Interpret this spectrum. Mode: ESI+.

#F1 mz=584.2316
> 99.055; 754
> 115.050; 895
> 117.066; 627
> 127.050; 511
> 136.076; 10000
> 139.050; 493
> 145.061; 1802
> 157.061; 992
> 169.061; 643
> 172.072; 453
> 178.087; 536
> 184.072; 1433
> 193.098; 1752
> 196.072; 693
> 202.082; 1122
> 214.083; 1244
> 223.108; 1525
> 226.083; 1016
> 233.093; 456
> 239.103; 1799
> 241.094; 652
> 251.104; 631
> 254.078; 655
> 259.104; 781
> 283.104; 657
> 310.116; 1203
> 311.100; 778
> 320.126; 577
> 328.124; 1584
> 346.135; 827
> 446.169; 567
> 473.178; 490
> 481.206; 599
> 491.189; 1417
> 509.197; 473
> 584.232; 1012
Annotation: Best ion formula, uncertain: C23H34N7O11+. Observed at 1.1 min.
Peaks:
99.055 = C4H7N2O+
115.050 = C4H7N2O2+
117.066 = C4H9N2O2+
127.050 = C5H7N2O2+
136.076 = C8H10NO+
139.050 = C6H7N2O2+
145.061 = C5H9N2O3+
157.061 = C6H9N2O3+
169.061 = C7H9N2O3+
172.072 = C6H10N3O3+
178.087 = C10H12NO2+
184.072 = C7H10N3O3+
193.098 = C10H13N2O2+
196.072 = C8H10N3O3+
202.082 = C7H12N3O4+
223.108 = C11H15N2O3+
226.083 = C9H12N3O4+
233.093 = C12H13N2O3+
239.103 = C11H15N2O4+
241.094 = C9H13N4O4+
251.104 = C13H11N6+
259.104 = C9H15N4O5+
283.104 = C11H15N4O5+
310.116 = C12H16N5O5+
311.100 = C12H15N4O6+
320.126 = C16H14N7O+
328.124 = C11H22NO10+
491.189 = C21H27N6O8+ (C2H7NO3 lost)
584.232 = C23H34N7O11+ precursor

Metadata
Source given for the study: environmental samples
Mass spectrometer: Q Exactive
Study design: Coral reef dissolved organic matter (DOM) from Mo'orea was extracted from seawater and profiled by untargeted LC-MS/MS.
Method: Q Exactive LC-MS/MS, PPL extract
Setting: coral reef, Mo'orea
Material: seawater DOM (PPL extract)
Dataset: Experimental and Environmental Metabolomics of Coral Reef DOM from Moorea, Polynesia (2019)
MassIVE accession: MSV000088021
